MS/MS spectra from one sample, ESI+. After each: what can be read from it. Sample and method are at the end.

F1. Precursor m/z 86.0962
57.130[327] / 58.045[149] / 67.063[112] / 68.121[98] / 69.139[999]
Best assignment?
Tentative composition C5H12N+. A better scan would help confirm this. Some main peaks are unassigned, so the spectrum may be mixed. It comes off at 5.2 min.

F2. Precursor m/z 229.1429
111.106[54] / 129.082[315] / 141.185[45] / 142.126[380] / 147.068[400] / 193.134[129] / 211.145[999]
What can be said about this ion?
Ion formula C12H21O4+; adduct and structure open. A better scan would help confirm this. Some main peaks are unassigned, so the spectrum may be mixed. It comes off at 3.7 min.

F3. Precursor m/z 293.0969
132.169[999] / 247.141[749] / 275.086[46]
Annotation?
Likely metal adduct ion. A better scan would help confirm this. (p = 0.80). It comes off at 3.7 min.

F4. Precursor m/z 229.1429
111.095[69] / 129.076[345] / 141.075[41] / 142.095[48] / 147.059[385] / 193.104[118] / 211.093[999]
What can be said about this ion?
Ion formula C12H21O4+; adduct and structure open. A better scan would help confirm this. Some main peaks are unassigned, so the spectrum may be mixed. It comes off at 5.9 min.

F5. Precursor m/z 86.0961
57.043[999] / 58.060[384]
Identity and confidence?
Tentative composition C5H12N+. A better scan would help confirm this. Some main peaks are unassigned, so the spectrum may be mixed. It comes off at 5.2 min.

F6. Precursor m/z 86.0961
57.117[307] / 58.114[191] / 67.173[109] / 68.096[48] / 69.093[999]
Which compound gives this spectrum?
Ion formula C5H12N+; adduct and structure open. A better scan would help confirm this. Some main peaks are unassigned, so the spectrum may be mixed. It comes off at 5.2 min.

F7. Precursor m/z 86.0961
57.103[276] / 58.150[139] / 67.128[77] / 69.071[999] <C5H9+>
Best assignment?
Ion formula C5H12N+; adduct and structure open. A better scan would help confirm this. (p = 0.98). It comes off at 5.1 min.

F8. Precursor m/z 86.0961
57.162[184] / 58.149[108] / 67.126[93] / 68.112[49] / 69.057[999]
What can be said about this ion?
Tentative composition C5H12N+. A better scan would help confirm this. It comes off at 5.0 min.

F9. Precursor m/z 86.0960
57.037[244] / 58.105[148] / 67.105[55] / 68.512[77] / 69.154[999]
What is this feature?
Tentative composition C5H12N+. Some main peaks are unassigned, so the spectrum may be mixed. It comes off at 5.0 min.

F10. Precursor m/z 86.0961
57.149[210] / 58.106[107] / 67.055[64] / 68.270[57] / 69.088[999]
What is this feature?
Tentative composition C5H12N+. A better scan would help confirm this. Some main peaks are unassigned, so the spectrum may be mixed. It comes off at 5.0 min.

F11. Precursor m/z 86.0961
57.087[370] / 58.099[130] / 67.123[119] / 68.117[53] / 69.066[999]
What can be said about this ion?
Tentative composition C5H12N+. It comes off at 5.2 min.

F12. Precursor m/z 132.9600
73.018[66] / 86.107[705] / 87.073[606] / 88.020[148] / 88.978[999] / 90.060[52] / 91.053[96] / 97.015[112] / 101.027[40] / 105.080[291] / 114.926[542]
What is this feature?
Likely inorganic or metal-containing ion. A better scan would help confirm this. (p = 0.78). It comes off at 5.5 min.

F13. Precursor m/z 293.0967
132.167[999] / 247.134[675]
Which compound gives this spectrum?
Ion formula C10H17N2O8+; adduct and structure open. A better scan would help confirm this. Some main peaks are unassigned, so the spectrum may be mixed. It comes off at 1.9 min.

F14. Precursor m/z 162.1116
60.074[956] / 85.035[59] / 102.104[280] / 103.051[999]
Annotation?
Tentative composition C7H16NO3+. A better scan would help confirm this. Some main peaks are unassigned, so the spectrum may be mixed. It comes off at 2.0 min.

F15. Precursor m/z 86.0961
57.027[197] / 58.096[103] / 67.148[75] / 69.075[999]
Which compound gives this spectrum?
Tentative composition C5H12N+. A better scan would help confirm this. Some main peaks are unassigned, so the spectrum may be mixed. It comes off at 4.9 min.

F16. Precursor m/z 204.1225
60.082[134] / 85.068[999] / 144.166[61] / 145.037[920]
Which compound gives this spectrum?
Tentative composition C9H18NO4+. A better scan would help confirm this. Some main peaks are unassigned, so the spectrum may be mixed. It comes off at 2.8 min.

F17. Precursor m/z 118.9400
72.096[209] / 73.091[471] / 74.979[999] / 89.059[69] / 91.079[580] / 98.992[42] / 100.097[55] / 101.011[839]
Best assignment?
Likely inorganic or metal-containing ion. A better scan would help confirm this. (p = 0.78). It comes off at 5.5 min.

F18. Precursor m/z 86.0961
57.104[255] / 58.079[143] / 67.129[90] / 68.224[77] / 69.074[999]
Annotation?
Ion formula C5H12N+; adduct and structure open. A better scan would help confirm this. Some main peaks are unassigned, so the spectrum may be mixed. It comes off at 5.1 min.

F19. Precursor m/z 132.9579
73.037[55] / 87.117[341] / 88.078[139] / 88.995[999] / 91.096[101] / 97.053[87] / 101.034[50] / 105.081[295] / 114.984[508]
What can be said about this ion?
Likely inorganic or metal-containing ion. A better scan would help confirm this. (p = 0.76). It comes off at 5.9 min.

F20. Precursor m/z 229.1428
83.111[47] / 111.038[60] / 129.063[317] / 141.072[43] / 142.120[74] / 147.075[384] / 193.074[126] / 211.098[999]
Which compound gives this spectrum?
Tentative composition C12H21O4+. A better scan would help confirm this. Some main peaks are unassigned, so the spectrum may be mixed. It comes off at 5.0 min.

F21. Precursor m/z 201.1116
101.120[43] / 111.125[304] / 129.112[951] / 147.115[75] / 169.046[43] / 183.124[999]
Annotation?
Tentative composition C10H17O4+. A better scan would help confirm this. Some main peaks are unassigned, so the spectrum may be mixed. It comes off at 5.0 min.

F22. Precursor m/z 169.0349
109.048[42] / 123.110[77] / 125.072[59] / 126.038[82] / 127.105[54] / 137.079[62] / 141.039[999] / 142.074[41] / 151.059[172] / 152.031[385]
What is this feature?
Ion formula C5H5N4O3+; adduct and structure open. A better scan would help confirm this. It comes off at 3.7 min.

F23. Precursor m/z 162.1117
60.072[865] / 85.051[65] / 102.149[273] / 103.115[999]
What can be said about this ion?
Tentative composition C7H16NO3+. A better scan would help confirm this. Some main peaks are unassigned, so the spectrum may be mixed. It comes off at 1.9 min.

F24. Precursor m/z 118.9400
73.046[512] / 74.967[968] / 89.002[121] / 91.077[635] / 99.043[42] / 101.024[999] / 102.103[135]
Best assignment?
Likely inorganic or metal-containing ion. A better scan would help confirm this. (p = 0.78). It comes off at 6.0 min.

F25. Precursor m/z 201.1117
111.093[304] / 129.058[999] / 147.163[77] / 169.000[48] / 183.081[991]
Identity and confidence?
Tentative composition C10H17O4+. A better scan would help confirm this. Some main peaks are unassigned, so the spectrum may be mixed. It comes off at 6.2 min.

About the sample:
Sample origin: Homo sapiens
Acquired on: LTQ Orbitrap Velos (Thermo Scientific)
Material: maternal plasma
Dataset: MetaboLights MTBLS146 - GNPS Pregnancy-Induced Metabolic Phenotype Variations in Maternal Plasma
